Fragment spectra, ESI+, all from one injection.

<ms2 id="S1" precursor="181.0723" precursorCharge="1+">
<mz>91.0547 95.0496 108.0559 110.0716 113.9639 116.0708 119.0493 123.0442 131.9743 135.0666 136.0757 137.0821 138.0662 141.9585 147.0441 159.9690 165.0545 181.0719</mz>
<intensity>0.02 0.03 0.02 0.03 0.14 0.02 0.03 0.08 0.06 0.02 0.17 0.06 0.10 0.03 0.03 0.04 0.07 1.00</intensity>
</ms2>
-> Losses from the precursor: HNCO to 138.0662, CH2O2 to 135.0666. Ion formula probably C7H9N4O2+. Retention 36 s.

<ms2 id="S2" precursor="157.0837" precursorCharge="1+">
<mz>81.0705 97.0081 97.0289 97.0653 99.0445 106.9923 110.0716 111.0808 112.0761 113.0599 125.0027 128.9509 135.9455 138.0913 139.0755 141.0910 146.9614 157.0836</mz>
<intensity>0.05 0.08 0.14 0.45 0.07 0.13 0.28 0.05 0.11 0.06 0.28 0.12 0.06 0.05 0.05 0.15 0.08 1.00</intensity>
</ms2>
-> Ion formula probably C6H14NaO3+. The call may need more than this one scan. Retention 39 s.

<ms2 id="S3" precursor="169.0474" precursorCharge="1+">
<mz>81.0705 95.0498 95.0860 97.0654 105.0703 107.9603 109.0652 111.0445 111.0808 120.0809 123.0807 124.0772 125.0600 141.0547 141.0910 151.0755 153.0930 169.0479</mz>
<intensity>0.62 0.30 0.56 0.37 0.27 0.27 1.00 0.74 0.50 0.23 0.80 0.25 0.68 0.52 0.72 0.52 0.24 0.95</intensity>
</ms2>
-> By mass alone: 97.0654 C6H9O+. No formula scored well. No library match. Retention 47 s.

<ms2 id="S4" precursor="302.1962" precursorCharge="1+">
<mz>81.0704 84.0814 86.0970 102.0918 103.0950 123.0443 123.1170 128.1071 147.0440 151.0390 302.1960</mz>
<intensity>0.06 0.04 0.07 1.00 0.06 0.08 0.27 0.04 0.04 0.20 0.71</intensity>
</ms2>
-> Fragments: 123.1170 C9H15+, 102.0918 C5H12NO+. [M+H]+ of C15H27NO5, probably CC1(C)CC(OC(=O)CCC(=O)O)CC(C)(C)N1CCO. Retention 47 s.
Structure candidates for C15H27NO5 [M+H]+, most likely first: CC1(C)CC(OC(=O)CCC(=O)O)CC(C)(C)N1CCO 0.71 | something else 0.29

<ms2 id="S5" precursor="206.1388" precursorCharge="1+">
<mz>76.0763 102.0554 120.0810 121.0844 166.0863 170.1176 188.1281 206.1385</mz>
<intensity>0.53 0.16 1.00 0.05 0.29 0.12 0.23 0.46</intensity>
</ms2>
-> Losses from the precursor: H2O to 188.1281, 2 H2O to 170.1176. Fragments: 120.0810 C8H10N+, 76.0763 C3H10NO+. [M+H]+ of C9H19NO4, probably Dexpanthenol, CC(C)(CO)C(O)C(=O)NCCCO. Retention 36 s.
Structure candidates for C9H19NO4 [M+H]+, most likely first: Dexpanthenol, CC(C)(CO)C(O)C(=O)NCCCO 0.74 | something else 0.26

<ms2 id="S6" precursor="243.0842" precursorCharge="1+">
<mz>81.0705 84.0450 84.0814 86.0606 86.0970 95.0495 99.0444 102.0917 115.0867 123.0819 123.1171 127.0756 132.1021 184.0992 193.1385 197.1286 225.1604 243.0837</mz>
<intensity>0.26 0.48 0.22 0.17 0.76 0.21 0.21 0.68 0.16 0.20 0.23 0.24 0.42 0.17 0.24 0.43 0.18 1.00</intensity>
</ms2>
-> By mass alone: 127.0756 C7H11O2+, 84.0450 C4H6NO+, 81.0705 C6H9+. No formula scored well. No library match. Retention 42 s.

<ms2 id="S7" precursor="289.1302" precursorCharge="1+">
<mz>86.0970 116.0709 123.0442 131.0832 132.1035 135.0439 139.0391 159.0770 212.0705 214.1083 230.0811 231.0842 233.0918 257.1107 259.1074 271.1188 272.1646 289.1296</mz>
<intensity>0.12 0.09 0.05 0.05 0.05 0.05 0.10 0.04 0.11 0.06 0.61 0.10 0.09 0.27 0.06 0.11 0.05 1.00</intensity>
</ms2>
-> C14H17N4O3+; most likely C14H16N4O3 as [M+H]+. No structure assigned. A better scan would help confirm this. Retention 43 s.

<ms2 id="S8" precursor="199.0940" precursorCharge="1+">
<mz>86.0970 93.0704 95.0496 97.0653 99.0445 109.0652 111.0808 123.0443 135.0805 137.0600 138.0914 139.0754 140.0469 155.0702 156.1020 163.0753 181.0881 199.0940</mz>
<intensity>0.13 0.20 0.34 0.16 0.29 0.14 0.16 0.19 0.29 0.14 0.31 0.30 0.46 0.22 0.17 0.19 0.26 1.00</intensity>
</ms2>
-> By mass alone: 123.0443 C7H7O2+. No formula scored well. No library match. Retention 38 s.

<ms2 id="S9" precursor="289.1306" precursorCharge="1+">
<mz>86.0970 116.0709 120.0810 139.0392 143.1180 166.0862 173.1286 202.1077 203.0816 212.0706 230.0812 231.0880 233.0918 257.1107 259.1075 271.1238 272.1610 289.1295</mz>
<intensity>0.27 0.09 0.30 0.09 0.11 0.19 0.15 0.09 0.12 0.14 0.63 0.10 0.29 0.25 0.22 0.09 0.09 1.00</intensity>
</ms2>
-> C14H17N4O3+; most likely C14H16N4O3 as [M+H]+. No structure assigned. Retention 37 s.

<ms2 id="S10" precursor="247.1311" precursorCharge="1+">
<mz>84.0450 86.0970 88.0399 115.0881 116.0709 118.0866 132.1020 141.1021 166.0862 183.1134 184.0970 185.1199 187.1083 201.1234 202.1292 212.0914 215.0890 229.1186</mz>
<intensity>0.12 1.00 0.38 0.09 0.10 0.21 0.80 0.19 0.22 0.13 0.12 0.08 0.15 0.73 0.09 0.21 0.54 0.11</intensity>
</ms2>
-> By mass alone: 118.0866 C5H12NO2+, 88.0399 C3H6NO2+, 86.0970 C5H12N+. No formula scored well. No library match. Retention 47 s.

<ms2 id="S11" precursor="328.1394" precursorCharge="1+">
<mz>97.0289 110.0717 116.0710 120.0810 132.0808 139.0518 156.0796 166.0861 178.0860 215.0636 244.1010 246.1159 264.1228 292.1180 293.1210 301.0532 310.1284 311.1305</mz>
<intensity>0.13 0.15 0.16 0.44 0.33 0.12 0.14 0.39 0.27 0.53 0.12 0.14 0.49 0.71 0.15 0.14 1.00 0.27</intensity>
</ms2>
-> Losses from the precursor: H2O to 310.1284, 2 H2O to 292.1180, CH2O2 + H2O to 264.1228, C6H10O5 to 166.0861. C15H22NO7+; most likely C15H21NO7 as [M+H]+. No structure assigned. Retention 39 s.

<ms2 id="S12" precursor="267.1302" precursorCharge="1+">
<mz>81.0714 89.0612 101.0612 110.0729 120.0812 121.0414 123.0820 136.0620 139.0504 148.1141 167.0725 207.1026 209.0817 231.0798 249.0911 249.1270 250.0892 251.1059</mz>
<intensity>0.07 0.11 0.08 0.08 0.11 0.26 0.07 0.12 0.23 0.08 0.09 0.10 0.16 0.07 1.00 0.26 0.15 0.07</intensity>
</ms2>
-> By mass alone: 136.0620 C5H6N5+. No formula scored well. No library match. Retention 46 s.

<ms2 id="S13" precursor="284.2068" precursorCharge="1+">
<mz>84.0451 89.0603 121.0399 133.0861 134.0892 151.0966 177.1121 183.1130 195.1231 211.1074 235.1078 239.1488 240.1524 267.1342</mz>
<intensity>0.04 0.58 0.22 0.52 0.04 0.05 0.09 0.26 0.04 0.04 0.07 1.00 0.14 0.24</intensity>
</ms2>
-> Losses from the precursor: C2H7N to 239.1488. C12H30NO6+; most likely C12H26O6 as [M+NH4]+. No structure assigned. A better scan would help confirm this. Retention 45 s.
Structure candidates for C12H26O6 [M+NH4]+, most likely first: 3,6,9,12,15-Pentaoxaheptadecan-1-ol, CCOCCOCCOCCOCCOCCO 0.49 | something else 0.51

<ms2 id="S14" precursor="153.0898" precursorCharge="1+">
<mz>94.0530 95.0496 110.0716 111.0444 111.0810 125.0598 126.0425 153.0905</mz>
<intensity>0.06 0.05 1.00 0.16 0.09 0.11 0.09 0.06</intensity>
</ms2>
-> Losses from the precursor: C2H4 to 125.0598. Main product ions: 125.0598 C7H9O2+, 111.0810 C7H11O+, 111.0444 C6H7O2+, 95.0496 C6H7O+. C9H13O2+; most likely C9H12O2 as [M+H]+. No structure assigned. Retention 25 s.

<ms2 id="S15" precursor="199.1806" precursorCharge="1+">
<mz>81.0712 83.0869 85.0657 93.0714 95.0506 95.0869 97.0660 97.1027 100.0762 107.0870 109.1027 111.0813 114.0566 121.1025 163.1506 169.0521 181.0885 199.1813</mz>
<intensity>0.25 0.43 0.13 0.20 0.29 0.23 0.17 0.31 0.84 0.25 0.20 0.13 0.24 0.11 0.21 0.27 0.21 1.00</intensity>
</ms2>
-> Ion formula probably C11H23N2O+. This ion alone may not settle the call. Retention 26 s.

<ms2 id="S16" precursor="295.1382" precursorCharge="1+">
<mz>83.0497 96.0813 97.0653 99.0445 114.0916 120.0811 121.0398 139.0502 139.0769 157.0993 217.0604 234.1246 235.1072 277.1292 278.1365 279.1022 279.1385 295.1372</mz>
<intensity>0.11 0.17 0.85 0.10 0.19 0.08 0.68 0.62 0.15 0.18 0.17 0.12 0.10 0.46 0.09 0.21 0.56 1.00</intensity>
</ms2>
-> Losses from the precursor: H2O to 277.1292. By mass alone: 139.0502 C6H7N2O2+, 114.0916 C6H12NO+, 97.0653 C6H9O+. No formula scored well. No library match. Retention 42 s.

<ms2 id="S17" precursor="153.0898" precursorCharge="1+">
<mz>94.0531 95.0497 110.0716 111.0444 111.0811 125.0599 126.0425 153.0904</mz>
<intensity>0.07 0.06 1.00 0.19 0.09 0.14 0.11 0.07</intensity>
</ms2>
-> Losses from the precursor: C2H4 to 125.0599. C9H13O2+; most likely C9H12O2 as [M+H]+. No structure assigned. Retention 30 s.

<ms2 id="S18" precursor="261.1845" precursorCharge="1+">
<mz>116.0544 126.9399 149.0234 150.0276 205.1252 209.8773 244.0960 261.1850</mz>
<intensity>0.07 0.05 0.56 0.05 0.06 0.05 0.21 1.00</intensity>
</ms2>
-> Ion formula probably C17H25O2+. A better scan would help confirm this. Retention 23 s.

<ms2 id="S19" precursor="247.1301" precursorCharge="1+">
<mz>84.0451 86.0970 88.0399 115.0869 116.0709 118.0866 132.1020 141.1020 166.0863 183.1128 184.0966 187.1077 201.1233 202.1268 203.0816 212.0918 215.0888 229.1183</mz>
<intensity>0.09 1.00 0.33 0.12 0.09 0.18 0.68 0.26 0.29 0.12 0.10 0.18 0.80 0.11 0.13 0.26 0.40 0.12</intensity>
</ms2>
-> C10H19N2O5+; most likely C10H18N2O5 as [M+H]+. No structure assigned. Retention 41 s.
Structure candidates for C10H18N2O5 [M+H]+, most likely first: aspartylleucine, CC(C)CC(NC(=O)C(N)CC(=O)O)C(=O)O 0.30 | Asp-Ile, CCC(C)C(NC(=O)C(N)CC(=O)O)C(=O)O 0.23 | something else 0.47

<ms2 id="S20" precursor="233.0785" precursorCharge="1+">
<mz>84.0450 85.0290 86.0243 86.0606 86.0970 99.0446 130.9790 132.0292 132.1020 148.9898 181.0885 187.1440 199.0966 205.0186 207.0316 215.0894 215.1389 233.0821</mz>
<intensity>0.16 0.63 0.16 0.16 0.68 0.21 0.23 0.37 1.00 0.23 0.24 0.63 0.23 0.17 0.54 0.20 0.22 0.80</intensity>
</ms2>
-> By mass alone: 99.0446 C5H7O2+, 86.0970 C5H12N+, 85.0290 C4H5O2+. No formula scored well. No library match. Retention 40 s.

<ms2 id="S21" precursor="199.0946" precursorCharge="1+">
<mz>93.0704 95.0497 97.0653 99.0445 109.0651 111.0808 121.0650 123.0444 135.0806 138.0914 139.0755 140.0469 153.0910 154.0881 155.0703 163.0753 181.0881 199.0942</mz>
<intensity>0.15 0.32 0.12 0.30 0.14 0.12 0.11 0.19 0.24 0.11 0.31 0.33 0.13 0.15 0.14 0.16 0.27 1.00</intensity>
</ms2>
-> By mass alone: 155.0703 C8H11O3+, 123.0444 C7H7O2+. No formula scored well. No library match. Retention 44 s.

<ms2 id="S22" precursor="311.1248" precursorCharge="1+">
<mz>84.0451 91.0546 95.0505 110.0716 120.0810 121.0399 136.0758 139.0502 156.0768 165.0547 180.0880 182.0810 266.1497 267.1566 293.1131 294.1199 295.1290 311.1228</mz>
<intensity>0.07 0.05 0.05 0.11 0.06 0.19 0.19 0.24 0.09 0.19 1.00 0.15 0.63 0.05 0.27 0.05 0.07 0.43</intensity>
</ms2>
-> Peaks explained: 293.1131 C14H17N2O5+, 139.0502 C6H7N2O2+. C14H19N2O6+; most likely C14H18N2O6 as [M+H]+. No structure assigned. Retention 44 s.

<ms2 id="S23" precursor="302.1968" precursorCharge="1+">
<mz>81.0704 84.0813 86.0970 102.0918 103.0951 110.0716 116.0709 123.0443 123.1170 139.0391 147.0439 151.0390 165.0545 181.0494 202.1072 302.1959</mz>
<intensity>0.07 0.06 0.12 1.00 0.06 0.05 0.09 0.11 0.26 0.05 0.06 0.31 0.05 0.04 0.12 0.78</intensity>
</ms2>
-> Ion formula probably C15H28NO5+. Retention 41 s.
Structure candidates for C15H27NO5 [M+H]+, most likely first: CC1(C)CC(O)CC(C)(C)N1CCOC(=O)CCC(=O)O 0.41 | CC1(C)CC(OC(=O)CCC(=O)O)CC(C)(C)N1CCO 0.08 | something else 0.51

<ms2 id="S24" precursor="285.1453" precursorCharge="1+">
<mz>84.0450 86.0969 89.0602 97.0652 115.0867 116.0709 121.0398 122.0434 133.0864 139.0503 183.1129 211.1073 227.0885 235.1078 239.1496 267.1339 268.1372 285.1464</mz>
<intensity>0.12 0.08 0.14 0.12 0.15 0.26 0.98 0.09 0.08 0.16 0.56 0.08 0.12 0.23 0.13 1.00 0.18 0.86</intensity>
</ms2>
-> Ion formula probably C13H21N2O5+. Possibly formed in the source. Retention 41 s.

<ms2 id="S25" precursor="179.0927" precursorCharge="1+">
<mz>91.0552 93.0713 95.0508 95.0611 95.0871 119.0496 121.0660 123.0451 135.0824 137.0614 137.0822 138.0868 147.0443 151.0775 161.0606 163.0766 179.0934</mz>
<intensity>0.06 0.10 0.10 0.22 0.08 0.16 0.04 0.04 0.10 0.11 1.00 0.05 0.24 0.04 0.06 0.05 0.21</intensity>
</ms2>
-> Losses from the precursor: C2H2O to 137.0822. Ion formula probably C8H11N4O+. A better scan would help confirm this. Retention 25 s.

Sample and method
Listed for the study as a whole: Homo sapiens, environmental samples
Mass spectrometer: Orbitrap (Q-Exactive)
Preparation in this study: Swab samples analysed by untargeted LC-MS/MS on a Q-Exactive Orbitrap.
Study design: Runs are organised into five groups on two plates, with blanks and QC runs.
Material: swab
